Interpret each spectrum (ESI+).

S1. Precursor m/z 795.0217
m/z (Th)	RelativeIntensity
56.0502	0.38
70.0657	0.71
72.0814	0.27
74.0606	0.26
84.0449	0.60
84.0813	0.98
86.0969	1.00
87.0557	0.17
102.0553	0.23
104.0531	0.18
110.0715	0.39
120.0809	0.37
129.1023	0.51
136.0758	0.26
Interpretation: Low-mass fragments fit 120.0809 C8H10N+, 110.0715 C5H8N3+, 102.0553 C4H8NO2+, 87.0557 C3H7N2O+, 86.0969 C5H12N+, 84.0813 C5H10N+, 84.0449 C4H6NO+, 74.0606 C3H8NO+, 72.0814 C4H10N+, 70.0657 C4H8N+, 56.0502 C3H6N+. Formula: undetermined. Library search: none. Retention 2.4 min.

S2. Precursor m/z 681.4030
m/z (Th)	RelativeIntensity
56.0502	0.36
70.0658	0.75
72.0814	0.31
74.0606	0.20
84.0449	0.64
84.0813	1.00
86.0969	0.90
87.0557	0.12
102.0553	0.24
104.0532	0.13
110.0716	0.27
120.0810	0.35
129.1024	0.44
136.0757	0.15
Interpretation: Low-mass fragments fit 120.0810 C8H10N+, 110.0716 C5H8N3+, 102.0553 C4H8NO2+, 87.0557 C3H7N2O+, 86.0969 C5H12N+, 84.0813 C5H10N+, 84.0449 C4H6NO+, 74.0606 C3H8NO+, 72.0814 C4H10N+, 70.0658 C4H8N+, 56.0502 C3H6N+. Formula: undetermined. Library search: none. Retention 2.4 min.

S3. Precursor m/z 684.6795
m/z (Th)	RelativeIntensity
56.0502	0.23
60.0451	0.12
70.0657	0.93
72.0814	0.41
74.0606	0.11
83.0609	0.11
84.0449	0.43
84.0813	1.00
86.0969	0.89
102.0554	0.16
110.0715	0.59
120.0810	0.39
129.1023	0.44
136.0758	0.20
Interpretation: Low-mass fragments fit 120.0810 C8H10N+, 110.0715 C5H8N3+, 102.0554 C4H8NO2+, 86.0969 C5H12N+, 84.0813 C5H10N+, 84.0449 C4H6NO+, 83.0609 C4H7N2+, 74.0606 C3H8NO+, 72.0814 C4H10N+, 70.0657 C4H8N+, 60.0451 C2H6NO+, 56.0502 C3H6N+. Formula: undetermined. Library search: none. Retention 2.4 min.

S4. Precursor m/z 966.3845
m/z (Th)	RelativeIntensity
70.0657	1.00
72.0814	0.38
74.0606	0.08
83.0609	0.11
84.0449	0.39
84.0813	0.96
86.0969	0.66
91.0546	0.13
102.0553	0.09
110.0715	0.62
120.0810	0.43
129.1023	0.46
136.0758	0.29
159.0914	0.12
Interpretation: Low-mass fragments fit 159.0914 C10H11N2+, 120.0810 C8H10N+, 110.0715 C5H8N3+, 102.0553 C4H8NO2+, 91.0546 C7H7+, 86.0969 C5H12N+, 84.0813 C5H10N+, 84.0449 C4H6NO+, 83.0609 C4H7N2+, 74.0606 C3H8NO+, 72.0814 C4H10N+, 70.0657 C4H8N+. Formula: undetermined. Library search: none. Retention 2.4 min.

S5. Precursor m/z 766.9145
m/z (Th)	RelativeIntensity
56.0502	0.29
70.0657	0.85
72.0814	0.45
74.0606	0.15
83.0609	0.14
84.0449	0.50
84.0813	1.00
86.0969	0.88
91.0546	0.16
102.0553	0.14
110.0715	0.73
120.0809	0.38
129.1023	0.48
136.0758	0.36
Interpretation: Low-mass fragments fit 120.0809 C8H10N+, 110.0715 C5H8N3+, 102.0553 C4H8NO2+, 91.0546 C7H7+, 86.0969 C5H12N+, 84.0813 C5H10N+, 84.0449 C4H6NO+, 83.0609 C4H7N2+, 74.0606 C3H8NO+, 72.0814 C4H10N+, 70.0657 C4H8N+, 56.0502 C3H6N+. Formula: undetermined. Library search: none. Retention 2.4 min.

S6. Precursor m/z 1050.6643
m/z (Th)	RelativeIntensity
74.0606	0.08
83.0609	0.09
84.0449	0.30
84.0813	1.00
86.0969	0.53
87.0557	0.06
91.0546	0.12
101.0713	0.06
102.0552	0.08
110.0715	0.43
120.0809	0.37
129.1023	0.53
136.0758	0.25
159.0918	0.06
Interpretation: Tentative composition C49H88N13O12+. Likely class: Carboxylic acids and derivatives. Retention 2.4 min.
Annotated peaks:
- 74.0606 = C3H8NO+
- 83.0609 = C4H7N2+
- 84.0449 = C4H6NO+
- 84.0813 = C5H10N+
- 86.0969 = C5H12N+
- 87.0557 = C3H7N2O+
- 91.0546 = C7H7+
- 101.0713 = C4H9N2O+
- 102.0552 = C4H8NO2+
- 110.0715 = C5H8N3+
- 120.0809 = C8H10N+
- 129.1023 = C6H13N2O+
- 136.0758 = C8H10NO+
- 159.0918 = C10H11N2+

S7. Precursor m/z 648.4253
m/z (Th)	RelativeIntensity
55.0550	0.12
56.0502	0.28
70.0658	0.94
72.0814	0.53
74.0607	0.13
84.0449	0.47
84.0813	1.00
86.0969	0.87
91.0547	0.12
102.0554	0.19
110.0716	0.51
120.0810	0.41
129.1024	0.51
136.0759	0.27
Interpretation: Low-mass fragments fit 136.0759 C8H10NO+, 120.0810 C8H10N+, 110.0716 C5H8N3+, 102.0554 C4H8NO2+, 91.0547 C7H7+, 86.0969 C5H12N+, 84.0813 C5H10N+, 84.0449 C4H6NO+, 74.0607 C3H8NO+, 72.0814 C4H10N+, 70.0658 C4H8N+, 56.0502 C3H6N+, 55.0550 C4H7+. Formula: undetermined. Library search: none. Retention 2.4 min.

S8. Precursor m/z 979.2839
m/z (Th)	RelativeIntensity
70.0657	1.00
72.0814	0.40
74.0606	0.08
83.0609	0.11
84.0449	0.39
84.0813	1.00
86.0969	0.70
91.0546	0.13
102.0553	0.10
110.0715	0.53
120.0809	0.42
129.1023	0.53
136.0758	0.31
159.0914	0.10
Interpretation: Low-mass fragments fit 159.0914 C10H11N2+, 120.0809 C8H10N+, 110.0715 C5H8N3+, 102.0553 C4H8NO2+, 91.0546 C7H7+, 86.0969 C5H12N+, 84.0813 C5H10N+, 84.0449 C4H6NO+, 83.0609 C4H7N2+, 74.0606 C3H8NO+, 72.0814 C4H10N+, 70.0657 C4H8N+. Formula: undetermined. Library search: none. Retention 2.5 min.

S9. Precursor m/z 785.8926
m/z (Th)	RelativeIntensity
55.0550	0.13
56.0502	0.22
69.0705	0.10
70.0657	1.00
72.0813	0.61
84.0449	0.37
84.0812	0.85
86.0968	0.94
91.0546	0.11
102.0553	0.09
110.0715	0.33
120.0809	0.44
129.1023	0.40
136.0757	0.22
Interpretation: Low-mass fragments fit 120.0809 C8H10N+, 110.0715 C5H8N3+, 102.0553 C4H8NO2+, 91.0546 C7H7+, 86.0968 C5H12N+, 84.0812 C5H10N+, 84.0449 C4H6NO+, 72.0813 C4H10N+, 70.0657 C4H8N+, 69.0705 C5H9+, 56.0502 C3H6N+, 55.0550 C4H7+. Formula: undetermined. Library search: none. Retention 2.5 min.

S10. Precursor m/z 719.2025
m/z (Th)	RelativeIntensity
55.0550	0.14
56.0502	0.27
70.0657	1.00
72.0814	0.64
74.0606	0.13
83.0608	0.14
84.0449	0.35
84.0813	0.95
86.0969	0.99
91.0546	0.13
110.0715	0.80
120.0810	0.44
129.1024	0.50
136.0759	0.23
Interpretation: Low-mass fragments fit 120.0810 C8H10N+, 110.0715 C5H8N3+, 91.0546 C7H7+, 86.0969 C5H12N+, 84.0813 C5H10N+, 84.0449 C4H6NO+, 83.0608 C4H7N2+, 74.0606 C3H8NO+, 72.0814 C4H10N+, 70.0657 C4H8N+, 56.0502 C3H6N+, 55.0550 C4H7+. Formula: undetermined. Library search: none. Retention 2.5 min.

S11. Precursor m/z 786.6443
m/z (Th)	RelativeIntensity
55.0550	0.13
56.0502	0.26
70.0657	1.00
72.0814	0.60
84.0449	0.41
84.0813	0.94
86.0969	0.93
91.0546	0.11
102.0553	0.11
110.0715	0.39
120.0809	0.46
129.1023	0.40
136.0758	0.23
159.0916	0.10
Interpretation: Low-mass fragments fit 159.0916 C10H11N2+, 120.0809 C8H10N+, 110.0715 C5H8N3+, 102.0553 C4H8NO2+, 91.0546 C7H7+, 86.0969 C5H12N+, 84.0813 C5H10N+, 84.0449 C4H6NO+, 72.0814 C4H10N+, 70.0657 C4H8N+, 56.0502 C3H6N+, 55.0550 C4H7+. Formula: undetermined. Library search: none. Retention 2.5 min.

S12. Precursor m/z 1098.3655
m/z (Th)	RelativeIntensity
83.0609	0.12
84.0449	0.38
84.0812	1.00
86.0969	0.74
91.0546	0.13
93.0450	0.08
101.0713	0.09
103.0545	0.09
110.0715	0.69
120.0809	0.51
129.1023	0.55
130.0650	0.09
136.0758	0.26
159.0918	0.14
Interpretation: Low-mass fragments fit 159.0918 C10H11N2+, 130.0650 C9H8N+, 120.0809 C8H10N+, 110.0715 C5H8N3+, 103.0545 C8H7+, 101.0713 C4H9N2O+, 93.0450 C5H5N2+, 91.0546 C7H7+, 86.0969 C5H12N+, 84.0812 C5H10N+, 84.0449 C4H6NO+, 83.0609 C4H7N2+. Formula: undetermined. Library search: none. Retention 2.5 min.

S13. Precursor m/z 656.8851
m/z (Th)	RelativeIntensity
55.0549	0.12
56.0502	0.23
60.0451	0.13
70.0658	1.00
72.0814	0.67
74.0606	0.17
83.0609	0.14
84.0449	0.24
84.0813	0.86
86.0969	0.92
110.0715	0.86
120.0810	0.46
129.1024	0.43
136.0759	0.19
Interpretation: Low-mass fragments fit 136.0759 C8H10NO+, 120.0810 C8H10N+, 110.0715 C5H8N3+, 86.0969 C5H12N+, 84.0813 C5H10N+, 84.0449 C4H6NO+, 83.0609 C4H7N2+, 74.0606 C3H8NO+, 72.0814 C4H10N+, 70.0658 C4H8N+, 60.0451 C2H6NO+, 56.0502 C3H6N+, 55.0549 C4H7+. Formula: undetermined. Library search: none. Retention 2.5 min.

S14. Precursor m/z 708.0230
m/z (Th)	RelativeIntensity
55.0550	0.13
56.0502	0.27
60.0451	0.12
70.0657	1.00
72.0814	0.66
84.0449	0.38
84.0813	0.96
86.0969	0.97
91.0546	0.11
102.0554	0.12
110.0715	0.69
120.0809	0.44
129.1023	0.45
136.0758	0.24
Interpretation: Low-mass fragments fit 120.0809 C8H10N+, 110.0715 C5H8N3+, 102.0554 C4H8NO2+, 91.0546 C7H7+, 86.0969 C5H12N+, 84.0813 C5H10N+, 84.0449 C4H6NO+, 72.0814 C4H10N+, 70.0657 C4H8N+, 60.0451 C2H6NO+, 56.0502 C3H6N+, 55.0550 C4H7+. Formula: undetermined. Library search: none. Retention 2.5 min.

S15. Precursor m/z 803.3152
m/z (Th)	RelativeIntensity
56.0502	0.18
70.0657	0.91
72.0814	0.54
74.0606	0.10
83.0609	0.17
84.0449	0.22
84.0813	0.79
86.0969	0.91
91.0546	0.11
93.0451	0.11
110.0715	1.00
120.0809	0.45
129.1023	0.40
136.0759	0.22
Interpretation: Low-mass fragments fit 120.0809 C8H10N+, 110.0715 C5H8N3+, 93.0451 C5H5N2+, 91.0546 C7H7+, 86.0969 C5H12N+, 84.0813 C5H10N+, 84.0449 C4H6NO+, 83.0609 C4H7N2+, 74.0606 C3H8NO+, 72.0814 C4H10N+, 70.0657 C4H8N+, 56.0502 C3H6N+. Formula: undetermined. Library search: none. Retention 2.5 min.

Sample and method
Mass spectrometer: Q Exactive Plus
Study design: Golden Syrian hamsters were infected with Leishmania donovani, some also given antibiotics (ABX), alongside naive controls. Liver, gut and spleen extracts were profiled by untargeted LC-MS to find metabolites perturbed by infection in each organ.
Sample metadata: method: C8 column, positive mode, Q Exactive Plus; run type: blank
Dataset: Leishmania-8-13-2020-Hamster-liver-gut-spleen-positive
